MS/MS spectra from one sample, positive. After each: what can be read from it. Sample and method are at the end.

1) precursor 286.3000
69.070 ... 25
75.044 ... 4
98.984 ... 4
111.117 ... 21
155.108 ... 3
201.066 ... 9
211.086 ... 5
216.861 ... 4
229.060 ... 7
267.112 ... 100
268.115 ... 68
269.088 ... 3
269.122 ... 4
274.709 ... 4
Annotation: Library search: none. Formula: undetermined. Low-mass fragments fit 69.070 C5H9+. Observed at 7.6 min.

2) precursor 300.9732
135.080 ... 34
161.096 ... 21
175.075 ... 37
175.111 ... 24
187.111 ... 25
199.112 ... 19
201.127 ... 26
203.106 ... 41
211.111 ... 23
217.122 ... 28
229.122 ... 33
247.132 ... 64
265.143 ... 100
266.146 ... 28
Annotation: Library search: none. Formula: undetermined. Observed at 7.6 min.

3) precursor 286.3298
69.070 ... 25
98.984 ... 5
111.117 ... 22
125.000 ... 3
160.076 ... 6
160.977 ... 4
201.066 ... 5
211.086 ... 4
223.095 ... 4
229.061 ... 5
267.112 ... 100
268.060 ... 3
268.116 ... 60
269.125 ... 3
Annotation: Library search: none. Formula: undetermined. Low-mass fragments fit 69.070 C5H9+. Observed at 7.6 min.

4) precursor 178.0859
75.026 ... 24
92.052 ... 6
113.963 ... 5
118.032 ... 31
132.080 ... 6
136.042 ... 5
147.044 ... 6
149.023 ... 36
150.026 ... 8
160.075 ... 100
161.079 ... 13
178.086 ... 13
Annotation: Ion C10H12NO2+, likely [M+H]+ of C10H11NO2; structure open. Observed at 7.6 min.

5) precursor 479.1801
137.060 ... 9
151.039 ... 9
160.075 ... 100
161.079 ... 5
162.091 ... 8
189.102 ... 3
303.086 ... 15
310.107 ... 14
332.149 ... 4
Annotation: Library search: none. Ranked ion formulas (unconfirmed): C26H27N2O7+ 0.70; C18H31N4O9S+ 0.26. Under C26H27N2O7+: fragments: 332.149 C18H22NO5+, 310.107 C18H16NO4+, 303.086 C16H15O6+, 162.091 C10H12NO+, 160.075 C10H10NO+, 151.039 C8H7O3+, 137.060 C8H9O2+. Observed at 7.6 min.

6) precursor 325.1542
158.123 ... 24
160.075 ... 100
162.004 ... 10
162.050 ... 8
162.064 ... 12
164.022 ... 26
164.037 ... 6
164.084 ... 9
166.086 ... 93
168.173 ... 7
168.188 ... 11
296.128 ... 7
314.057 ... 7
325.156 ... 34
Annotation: Ion C19H21N2O3+, likely [M+H]+ of C19H20N2O3; structure open. Confidence 0.80. Observed at 7.6 min.
Assigned peaks: 325.156 = C19H21N2O3+ precursor; 296.128 = C18H18NO3+ loss of CH3N; 166.086 = C9H12NO2+ loss of C10H9NO; 164.022 = C7H4N2O3+•; 160.075 = C10H10NO+ loss of C9H11NO2

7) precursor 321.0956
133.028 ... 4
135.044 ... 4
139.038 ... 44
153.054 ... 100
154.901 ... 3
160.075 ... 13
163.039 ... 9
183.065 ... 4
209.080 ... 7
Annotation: [M+H]+ of C16H16O7; a weak lead is 4'-Methyl-epigallocatechin, COc1c(O)cc(C2Oc3cc(O)cc(O)c3CC2O)cc1O or something close to it. Likely class: Flavonoids. Confidence 0.52. Observed at 7.6 min.
Assigned peaks: 209.080 = C11H13O4+ loss of C5H4O3; 163.039 = C9H7O3+ loss of C7H10O4; 153.054 = C8H9O3+ loss of C8H8O4; 139.038 = C7H7O3+ loss of C9H10O4
Ranked candidates for C16H16O7 [M+H]+: 4'-Methyl-epigallocatechin, COc1c(O)cc(C2Oc3cc(O)cc(O)c3CC2O)cc1O, p=43%; COc1cc(C2Oc3cc(O)cc(O)c3CC2O)cc(O)c1O, p=6%; not listed, p=51%

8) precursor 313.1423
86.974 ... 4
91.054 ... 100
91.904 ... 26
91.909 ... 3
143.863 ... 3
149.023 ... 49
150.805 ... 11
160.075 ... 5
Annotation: [M+H]+ of C19H20O4; probably Benzyl butyl phthalate, CCCCOC(=O)c1ccccc1C(=O)OCc1ccccc1 or a near isomer. Likely class: Benzene and substituted derivatives. Confidence 0.86. Observed at 7.6 min.
Assigned peaks: 149.023 = C8H5O3+ loss of C11H16O; 91.054 = C7H7+
Ranked candidates for C19H20O4 [M+H]+: Benzyl butyl phthalate, CCCCOC(=O)c1ccccc1C(=O)OCc1ccccc1, p=28%; 1-O-benzyl 2-O-(2-methylpropyl) benzene-1,2-dicarboxylate, CC(C)COC(=O)c1ccccc1C(=O)OCc1ccccc1, p=3%; not listed, p=69%

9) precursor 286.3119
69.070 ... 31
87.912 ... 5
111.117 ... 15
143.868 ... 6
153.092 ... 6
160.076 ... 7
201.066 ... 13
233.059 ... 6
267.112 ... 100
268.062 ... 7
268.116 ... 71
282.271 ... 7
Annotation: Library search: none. Formula: undetermined. Low-mass fragments fit 69.070 C5H9+. Observed at 7.6 min.

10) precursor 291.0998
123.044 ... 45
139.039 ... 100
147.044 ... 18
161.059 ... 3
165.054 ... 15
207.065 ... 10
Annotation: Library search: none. Ranked ion formulas (unconfirmed): C11H19N2O5S+ 0.32. Observed at 7.6 min.

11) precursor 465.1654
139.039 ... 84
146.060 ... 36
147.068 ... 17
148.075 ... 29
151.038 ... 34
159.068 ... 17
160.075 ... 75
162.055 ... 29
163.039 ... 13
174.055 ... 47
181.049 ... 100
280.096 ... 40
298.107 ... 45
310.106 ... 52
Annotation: Tentative composition C25H25N2O7+. Confidence 0.65. Observed at 7.6 min.
Assigned peaks: 310.106 = C18H16NO4+ loss of C7H9NO3; 298.107 = C17H16NO4+ loss of C8H9NO3; 280.096 = C17H14NO3+ loss of C8H11NO4; 181.049 = C9H9O4+; 174.055 = C10H8NO2+; 163.039 = C9H7O3+; 162.055 = C9H8NO2+; 160.075 = C10H10NO+; 159.068 = C10H9NO+•; 151.038 = C8H7O3+; 148.075 = C9H10NO+; 147.068 = C9H9NO+•; 146.060 = C9H8NO+; 139.039 = C7H7O3+

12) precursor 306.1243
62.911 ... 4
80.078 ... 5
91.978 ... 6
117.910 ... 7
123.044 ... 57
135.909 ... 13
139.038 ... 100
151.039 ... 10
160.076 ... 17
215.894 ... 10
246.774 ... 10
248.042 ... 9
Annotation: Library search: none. Ranked ion formulas (unconfirmed): C17H21ClNO2+ 0.83. Top candidate: [M+H]+ of C17H20ClNO2. Under C17H21ClNO2+: assigned ions: 160.076 C10H10NO+, 123.044 C7H7O2+. Observed at 7.7 min.

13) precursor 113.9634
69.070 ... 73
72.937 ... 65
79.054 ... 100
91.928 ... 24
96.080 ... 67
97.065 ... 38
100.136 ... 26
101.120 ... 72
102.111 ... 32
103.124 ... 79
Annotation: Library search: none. Formula: undetermined. Observed at 7.7 min.

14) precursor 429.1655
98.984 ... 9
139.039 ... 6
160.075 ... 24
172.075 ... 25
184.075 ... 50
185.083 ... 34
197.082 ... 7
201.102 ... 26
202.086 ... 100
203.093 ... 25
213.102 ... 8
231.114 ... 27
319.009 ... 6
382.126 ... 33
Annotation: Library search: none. Ranked ion formulas (unconfirmed): C22H25N2O7+ 0.61. Top candidate: [M+H]+ of C22H24N2O7. Under C22H25N2O7+: fragment formulas: 382.126 C21H20NO6+, 231.114 C13H15N2O2+, 213.102 C13H13N2O+, 202.086 C12H12NO2+, 201.102 C12H13N2O+, 184.075 C12H10NO+, 172.075 C11H10NO+, 160.075 C10H10NO+, 139.039 C7H7O3+. Observed at 7.7 min.

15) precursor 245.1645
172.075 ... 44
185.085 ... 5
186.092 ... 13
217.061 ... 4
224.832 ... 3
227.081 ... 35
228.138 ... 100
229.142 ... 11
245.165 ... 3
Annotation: Ion C15H21N2O+, likely [M+H]+ of C15H20N2O; structure open. Confidence 0.84. Observed at 7.7 min.
Assigned peaks: 245.165 = C15H21N2O+ precursor; 228.138 = C15H18NO+ loss of NH3; 186.092 = C12H12NO+ loss of C3H9N; 172.075 = C11H10NO+ loss of C4H11N

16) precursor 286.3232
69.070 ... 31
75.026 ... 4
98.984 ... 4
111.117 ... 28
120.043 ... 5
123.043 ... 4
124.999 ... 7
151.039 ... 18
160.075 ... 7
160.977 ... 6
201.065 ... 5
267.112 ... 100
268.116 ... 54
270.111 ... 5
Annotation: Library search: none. Formula: undetermined. Low-mass fragments fit 69.070 C5H9+. Observed at 7.7 min.

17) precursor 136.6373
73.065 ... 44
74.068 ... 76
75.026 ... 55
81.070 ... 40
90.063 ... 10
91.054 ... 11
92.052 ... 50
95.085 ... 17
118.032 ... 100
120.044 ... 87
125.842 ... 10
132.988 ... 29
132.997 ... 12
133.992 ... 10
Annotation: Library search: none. Formula: undetermined. Observed at 7.7 min.

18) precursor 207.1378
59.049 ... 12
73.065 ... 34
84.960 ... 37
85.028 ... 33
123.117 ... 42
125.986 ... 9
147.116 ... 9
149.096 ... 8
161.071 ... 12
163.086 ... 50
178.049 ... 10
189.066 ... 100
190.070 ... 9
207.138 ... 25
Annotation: The ion is C13H19O2+. Much of the strong signal is not assigned to this ion. Observed at 7.8 min.

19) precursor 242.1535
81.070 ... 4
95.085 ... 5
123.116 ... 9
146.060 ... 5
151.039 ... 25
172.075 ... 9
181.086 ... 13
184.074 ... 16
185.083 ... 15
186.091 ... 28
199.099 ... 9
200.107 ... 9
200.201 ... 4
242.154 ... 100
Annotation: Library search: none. Formula: undetermined. Neutral losses: C3H6 to 200.107, C4H8 to 186.091. Low-mass fragments fit 123.116 C9H15+, 95.085 C7H11+, 81.070 C6H9+. Observed at 7.8 min.

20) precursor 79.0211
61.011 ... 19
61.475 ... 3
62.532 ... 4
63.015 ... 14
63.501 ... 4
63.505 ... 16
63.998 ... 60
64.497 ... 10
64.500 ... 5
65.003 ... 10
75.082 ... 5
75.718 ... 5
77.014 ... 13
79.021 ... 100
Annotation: [M+H]+ of C2H6OS; probably Dimethyl sulfoxide, C[S+](C)[O-] or a near isomer. Likely class: Sulfoxides. Confidence 0.70. Observed at 7.8 min.
Assigned peaks: 79.021 = C2H7OS+ precursor; 61.011 = C2H5S+ loss of H2O
Ranked candidates for C2H6OS [M+H]+: Dimethyl sulfoxide, C[S+](C)[O-], p=39%; 2-Mercaptoethanol, OCCS, p=12%; not listed, p=49%

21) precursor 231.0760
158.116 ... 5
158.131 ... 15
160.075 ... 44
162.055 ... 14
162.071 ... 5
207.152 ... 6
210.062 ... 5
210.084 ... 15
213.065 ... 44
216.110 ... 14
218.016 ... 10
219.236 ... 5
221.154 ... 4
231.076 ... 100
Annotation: Tentative composition C12H11N2O3+. Confidence 0.84. Observed at 7.8 min.
Assigned peaks: 231.076 = C12H11N2O3+ precursor; 213.065 = C12H9N2O2+ loss of H2O; 162.055 = C9H8NO2+ loss of C3H3NO; 160.075 = C10H10NO+ loss of C2HNO2

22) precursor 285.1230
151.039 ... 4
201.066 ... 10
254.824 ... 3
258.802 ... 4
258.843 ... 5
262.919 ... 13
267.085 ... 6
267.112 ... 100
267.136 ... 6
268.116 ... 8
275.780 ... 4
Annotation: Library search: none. Ranked ion formulas (unconfirmed): C16H17N2O3+ 0.91. Top candidate: [M+H]+ of C16H16N2O3. Under C16H17N2O3+: assigned ions: 267.112 C16H15N2O2+, 201.066 C11H9N2O2+, 151.039 C8H7O3+. Neutral losses: H2O to 267.112. Observed at 7.9 min.

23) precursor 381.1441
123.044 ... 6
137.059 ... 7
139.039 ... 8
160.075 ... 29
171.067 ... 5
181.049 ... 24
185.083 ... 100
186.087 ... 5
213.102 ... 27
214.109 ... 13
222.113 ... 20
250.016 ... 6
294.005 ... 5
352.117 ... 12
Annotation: Tentative composition C21H21N2O5+. Confidence 0.57. Observed at 7.9 min.
Assigned peaks: 352.117 = C20H18NO5+ loss of CH3N; 222.113 = C12H16NO3+ loss of C9H5NO2; 214.109 = C13H14N2O+•; 213.102 = C13H13N2O+ loss of C8H8O4; 185.083 = C12H11NO+•; 181.049 = C9H9O4+; 160.075 = C10H10NO+; 139.039 = C7H7O3+; 137.059 = C8H9O2+; 123.044 = C7H7O2+

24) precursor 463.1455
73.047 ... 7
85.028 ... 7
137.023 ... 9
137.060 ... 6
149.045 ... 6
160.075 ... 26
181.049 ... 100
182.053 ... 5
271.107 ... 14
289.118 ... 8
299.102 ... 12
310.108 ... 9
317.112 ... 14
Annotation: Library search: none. Ranked ion formulas (unconfirmed): C20H23N4O9+ 0.23; C21H27N4O4S2+ 0.13. Low-mass fragments fit 85.028 C4H5O2+. Observed at 7.9 min.

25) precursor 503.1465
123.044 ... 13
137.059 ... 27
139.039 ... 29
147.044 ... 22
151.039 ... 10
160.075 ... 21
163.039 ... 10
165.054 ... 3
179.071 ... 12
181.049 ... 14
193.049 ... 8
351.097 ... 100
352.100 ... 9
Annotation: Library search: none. Formula: undetermined. Low-mass fragments fit 139.039 C7H7O3+, 123.044 C7H7O2+. Observed at 7.9 min.

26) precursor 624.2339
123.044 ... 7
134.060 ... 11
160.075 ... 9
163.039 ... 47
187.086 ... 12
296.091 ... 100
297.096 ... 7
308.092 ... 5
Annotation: Tentative composition C35H34N3O8+. Confidence 0.61. Observed at 7.9 min.
Assigned peaks: 308.092 = C18H14NO4+; 296.091 = C17H14NO4+; 187.086 = C11H11N2O+; 163.039 = C9H7O3+; 160.075 = C10H10NO+; 134.060 = C8H8NO+; 123.044 = C7H7O2+

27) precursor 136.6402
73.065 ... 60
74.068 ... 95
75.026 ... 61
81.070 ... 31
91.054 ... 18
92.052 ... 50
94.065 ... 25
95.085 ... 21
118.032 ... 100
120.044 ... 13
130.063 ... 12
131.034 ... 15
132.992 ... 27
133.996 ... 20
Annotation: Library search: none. Formula: undetermined. Observed at 8.0 min.

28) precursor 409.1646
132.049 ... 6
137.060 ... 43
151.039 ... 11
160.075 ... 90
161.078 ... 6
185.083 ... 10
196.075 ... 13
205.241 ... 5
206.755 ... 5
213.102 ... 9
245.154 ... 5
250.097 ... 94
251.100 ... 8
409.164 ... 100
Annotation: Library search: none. Formula: undetermined. Observed at 8.0 min.

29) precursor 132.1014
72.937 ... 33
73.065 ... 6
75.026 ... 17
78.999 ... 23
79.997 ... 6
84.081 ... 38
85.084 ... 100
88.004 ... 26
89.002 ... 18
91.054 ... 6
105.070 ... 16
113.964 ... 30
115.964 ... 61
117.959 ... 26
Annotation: Tentative composition C6H14NO2+. This scan alone may not settle the call. Much of the strong signal is not assigned to this ion. Observed at 8.0 min.

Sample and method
The study covers: Aspergillaceae sp., Meruliaceae sp.
Mass spectrometer: Q Exactive Plus
Study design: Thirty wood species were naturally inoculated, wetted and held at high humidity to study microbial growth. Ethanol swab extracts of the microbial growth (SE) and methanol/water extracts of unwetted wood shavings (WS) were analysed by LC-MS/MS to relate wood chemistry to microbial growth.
Material: unwetted wood shavings
Extract: 50/50 methanol/water
Dataset: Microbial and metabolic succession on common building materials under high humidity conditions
